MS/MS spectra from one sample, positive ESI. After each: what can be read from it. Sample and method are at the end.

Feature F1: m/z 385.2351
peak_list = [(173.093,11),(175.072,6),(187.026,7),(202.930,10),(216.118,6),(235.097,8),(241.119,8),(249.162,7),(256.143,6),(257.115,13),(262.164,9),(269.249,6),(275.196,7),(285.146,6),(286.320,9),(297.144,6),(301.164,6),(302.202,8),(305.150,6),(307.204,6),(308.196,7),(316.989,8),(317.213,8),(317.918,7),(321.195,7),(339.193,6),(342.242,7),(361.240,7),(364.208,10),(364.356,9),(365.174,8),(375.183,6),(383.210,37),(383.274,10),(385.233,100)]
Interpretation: Ion formula probably C24H33O4+. This scan alone may not settle the call. Retention time: 370 s.

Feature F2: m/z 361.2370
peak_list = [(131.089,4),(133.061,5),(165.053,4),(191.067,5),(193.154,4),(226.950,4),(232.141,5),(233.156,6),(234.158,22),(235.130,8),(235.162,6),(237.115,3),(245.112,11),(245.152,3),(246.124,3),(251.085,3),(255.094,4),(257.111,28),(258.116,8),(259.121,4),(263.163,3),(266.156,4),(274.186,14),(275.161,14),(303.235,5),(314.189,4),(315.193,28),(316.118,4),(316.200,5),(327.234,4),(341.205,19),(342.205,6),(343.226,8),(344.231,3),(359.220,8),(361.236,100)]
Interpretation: Ion formula probably C22H33O4+. This ion alone may not settle the call. Retention time: 384 s.

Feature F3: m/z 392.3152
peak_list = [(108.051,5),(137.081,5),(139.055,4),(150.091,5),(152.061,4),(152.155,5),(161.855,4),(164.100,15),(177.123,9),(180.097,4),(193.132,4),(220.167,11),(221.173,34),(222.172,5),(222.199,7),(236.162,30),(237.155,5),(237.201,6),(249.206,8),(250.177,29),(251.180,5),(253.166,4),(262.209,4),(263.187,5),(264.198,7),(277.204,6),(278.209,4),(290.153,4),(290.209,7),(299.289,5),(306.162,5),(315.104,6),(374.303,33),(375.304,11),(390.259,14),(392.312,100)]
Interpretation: Ion formula probably C24H42NO3+. This scan alone may not settle the call. Retention time: 448 s.

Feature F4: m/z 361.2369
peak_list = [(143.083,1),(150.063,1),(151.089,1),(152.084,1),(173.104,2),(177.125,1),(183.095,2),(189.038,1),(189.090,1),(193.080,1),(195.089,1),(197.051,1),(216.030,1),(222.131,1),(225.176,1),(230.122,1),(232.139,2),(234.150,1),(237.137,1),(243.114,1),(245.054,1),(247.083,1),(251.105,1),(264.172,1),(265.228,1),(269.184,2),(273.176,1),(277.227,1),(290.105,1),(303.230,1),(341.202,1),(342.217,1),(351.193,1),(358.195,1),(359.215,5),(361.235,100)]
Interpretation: Ion formula probably C22H33O4+. This scan alone may not settle the call. Retention time: 353 s.

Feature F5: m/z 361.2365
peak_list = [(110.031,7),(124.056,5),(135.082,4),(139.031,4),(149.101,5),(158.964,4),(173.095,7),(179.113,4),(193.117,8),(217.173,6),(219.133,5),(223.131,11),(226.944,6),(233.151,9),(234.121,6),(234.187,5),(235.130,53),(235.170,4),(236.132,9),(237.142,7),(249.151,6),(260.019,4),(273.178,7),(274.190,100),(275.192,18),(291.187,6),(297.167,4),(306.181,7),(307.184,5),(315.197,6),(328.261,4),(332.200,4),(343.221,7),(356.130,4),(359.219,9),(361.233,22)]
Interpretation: Ion C20H34NaO4+, likely [M+Na]+ of C20H34O4; structure open. Estimated probability 0.72. Retention time: 442 s.
Assigned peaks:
m/z 135.082 C9H11O+
m/z 219.133 C12H20NaO2+ (C8H14O2 lost)
m/z 235.170 C15H23O2+ (C5H11NaO2 lost)
m/z 249.151 C15H21O3+ (C5H13NaO lost)
m/z 343.221 C20H32NaO3+ (H2O lost)
m/z 361.233 precursor

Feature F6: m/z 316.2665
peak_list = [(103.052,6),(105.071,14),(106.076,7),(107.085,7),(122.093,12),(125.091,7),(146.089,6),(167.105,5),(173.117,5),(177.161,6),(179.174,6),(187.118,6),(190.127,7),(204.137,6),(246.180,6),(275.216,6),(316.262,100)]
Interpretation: Ion formula probably C21H34NO+. This scan alone may not settle the call. Retention time: 447 s.

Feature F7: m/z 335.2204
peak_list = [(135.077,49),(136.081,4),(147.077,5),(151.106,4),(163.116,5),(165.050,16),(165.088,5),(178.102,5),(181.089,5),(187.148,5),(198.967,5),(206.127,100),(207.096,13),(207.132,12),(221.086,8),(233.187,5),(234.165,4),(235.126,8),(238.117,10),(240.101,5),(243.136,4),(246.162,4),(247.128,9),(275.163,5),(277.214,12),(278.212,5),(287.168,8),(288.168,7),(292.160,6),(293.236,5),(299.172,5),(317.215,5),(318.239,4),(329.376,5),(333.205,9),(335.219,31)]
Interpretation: Ion C18H32NaO4+, likely [M+Na]+ of C18H32O4; structure open. This scan alone may not settle the call. Estimated probability 0.72. Retention time: 343 s.
Assigned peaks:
m/z 135.077 C7H12NaO+
m/z 147.077 C8H12NaO+ (C10H20O3 lost)
m/z 165.088 C8H14NaO2+ (C10H18O2 lost)
m/z 247.128 C13H20NaO3+ (C5H12O lost)
m/z 275.163 C15H24NaO3+ (C3H8O lost)
m/z 335.219 precursor

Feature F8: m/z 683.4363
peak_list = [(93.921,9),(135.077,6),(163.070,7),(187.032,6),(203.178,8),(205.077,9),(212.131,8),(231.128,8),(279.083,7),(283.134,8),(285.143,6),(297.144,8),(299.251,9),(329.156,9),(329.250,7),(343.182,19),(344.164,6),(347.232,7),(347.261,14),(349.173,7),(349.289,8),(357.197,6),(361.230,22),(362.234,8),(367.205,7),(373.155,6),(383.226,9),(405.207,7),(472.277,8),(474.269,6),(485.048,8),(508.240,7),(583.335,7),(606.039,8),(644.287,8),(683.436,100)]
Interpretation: Ion formula probably C35H64NaO11+. This ion alone may not settle the call. Retention time: 376 s.

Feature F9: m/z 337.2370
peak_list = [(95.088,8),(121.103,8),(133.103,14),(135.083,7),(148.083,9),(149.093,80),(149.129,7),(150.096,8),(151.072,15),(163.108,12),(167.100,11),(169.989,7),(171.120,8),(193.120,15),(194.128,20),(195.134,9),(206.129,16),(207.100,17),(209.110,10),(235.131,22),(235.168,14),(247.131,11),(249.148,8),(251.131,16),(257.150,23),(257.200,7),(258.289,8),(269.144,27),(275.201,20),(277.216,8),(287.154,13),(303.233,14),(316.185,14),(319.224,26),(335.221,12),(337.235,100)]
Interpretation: Ion formula probably C20H33O4+. Retention time: 377 s.

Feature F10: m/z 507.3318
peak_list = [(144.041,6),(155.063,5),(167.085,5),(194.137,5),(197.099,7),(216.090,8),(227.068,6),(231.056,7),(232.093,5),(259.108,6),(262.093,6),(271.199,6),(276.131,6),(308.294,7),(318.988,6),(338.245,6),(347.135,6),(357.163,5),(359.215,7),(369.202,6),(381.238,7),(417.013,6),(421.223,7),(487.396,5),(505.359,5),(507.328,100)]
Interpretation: Ion formula probably C29H47O7+. This scan alone may not settle the call. Retention time: 388 s.

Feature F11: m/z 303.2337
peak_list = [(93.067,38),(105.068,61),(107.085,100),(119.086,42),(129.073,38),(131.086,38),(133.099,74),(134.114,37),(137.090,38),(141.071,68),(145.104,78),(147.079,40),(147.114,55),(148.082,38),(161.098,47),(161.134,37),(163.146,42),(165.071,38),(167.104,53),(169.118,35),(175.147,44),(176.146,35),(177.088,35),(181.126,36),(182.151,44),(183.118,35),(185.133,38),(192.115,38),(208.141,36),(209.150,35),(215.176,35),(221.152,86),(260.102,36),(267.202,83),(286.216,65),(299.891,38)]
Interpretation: Ion formula probably C20H31O2+. Retention time: 452 s.

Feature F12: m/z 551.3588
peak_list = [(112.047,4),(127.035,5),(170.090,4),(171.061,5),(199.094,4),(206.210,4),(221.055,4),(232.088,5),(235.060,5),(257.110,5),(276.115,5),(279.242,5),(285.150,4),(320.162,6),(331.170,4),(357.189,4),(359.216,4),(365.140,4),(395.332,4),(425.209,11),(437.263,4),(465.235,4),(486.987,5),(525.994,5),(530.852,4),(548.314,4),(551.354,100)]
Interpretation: Ion C29H52NaO8+, likely [M+Na]+ of C29H52O8; structure open. This ion alone may not settle the call. Estimated probability 0.72. Retention time: 386 s.
Assigned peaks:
m/z 127.035 C4H8NaO3+
m/z 171.061 C6H12NaO4+
m/z 285.150 C18H21O3+
m/z 331.170 C14H28NaO7+
m/z 359.216 C20H32NaO4+ (C9H20O4 lost)
m/z 425.209 C20H34NaO8+ (C9H18 lost)
m/z 551.354 precursor

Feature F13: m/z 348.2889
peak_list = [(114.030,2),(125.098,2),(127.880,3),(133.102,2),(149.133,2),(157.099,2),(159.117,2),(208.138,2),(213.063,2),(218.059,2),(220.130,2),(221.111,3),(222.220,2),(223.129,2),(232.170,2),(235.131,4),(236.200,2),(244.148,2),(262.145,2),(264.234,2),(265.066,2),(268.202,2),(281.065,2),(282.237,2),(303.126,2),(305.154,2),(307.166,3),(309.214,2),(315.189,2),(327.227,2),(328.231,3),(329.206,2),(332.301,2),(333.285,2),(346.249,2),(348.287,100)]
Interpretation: Ion formula probably C22H38NO2+. Retention time: 418 s.

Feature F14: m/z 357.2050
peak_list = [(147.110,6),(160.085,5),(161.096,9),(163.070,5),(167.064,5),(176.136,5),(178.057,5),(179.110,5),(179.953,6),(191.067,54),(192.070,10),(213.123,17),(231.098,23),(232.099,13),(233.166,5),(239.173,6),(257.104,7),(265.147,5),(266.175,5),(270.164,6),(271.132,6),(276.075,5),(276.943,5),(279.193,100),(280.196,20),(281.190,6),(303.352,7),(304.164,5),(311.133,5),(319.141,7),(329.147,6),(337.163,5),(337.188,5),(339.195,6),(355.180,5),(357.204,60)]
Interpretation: Ion formula probably C20H30NaO4+. This scan alone may not settle the call. Retention time: 337 s.

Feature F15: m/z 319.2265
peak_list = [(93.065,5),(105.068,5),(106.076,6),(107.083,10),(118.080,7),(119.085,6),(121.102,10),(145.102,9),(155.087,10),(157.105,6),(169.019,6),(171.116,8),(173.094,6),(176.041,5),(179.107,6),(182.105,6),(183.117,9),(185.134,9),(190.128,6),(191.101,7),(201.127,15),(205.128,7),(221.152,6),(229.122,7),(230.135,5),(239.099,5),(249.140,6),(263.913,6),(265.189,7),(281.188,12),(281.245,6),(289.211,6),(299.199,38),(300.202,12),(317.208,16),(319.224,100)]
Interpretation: Ion formula probably C20H31O3+. Retention time: 323 s.

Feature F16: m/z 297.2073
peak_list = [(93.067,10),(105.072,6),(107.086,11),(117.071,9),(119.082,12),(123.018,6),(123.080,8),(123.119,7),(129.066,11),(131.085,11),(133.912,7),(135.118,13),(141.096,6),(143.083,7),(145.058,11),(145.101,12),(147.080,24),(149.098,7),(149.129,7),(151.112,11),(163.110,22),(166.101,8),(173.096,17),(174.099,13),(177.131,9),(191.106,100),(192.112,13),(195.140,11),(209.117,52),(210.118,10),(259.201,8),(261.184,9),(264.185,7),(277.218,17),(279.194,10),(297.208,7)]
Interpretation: Ion formula probably C17H29O4+. Much of the strong signal is not assigned to this ion. Retention time: 359 s.

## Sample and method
Species: Cyanobacteria
MS platform: maXis
Study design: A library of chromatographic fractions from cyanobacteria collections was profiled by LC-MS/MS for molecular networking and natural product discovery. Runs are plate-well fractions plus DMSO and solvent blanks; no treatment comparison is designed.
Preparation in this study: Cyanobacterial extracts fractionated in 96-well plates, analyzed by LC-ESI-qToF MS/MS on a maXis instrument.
Method: LC-ESI-qToF MS/MS, maXis
Dataset: Cyanobacteria
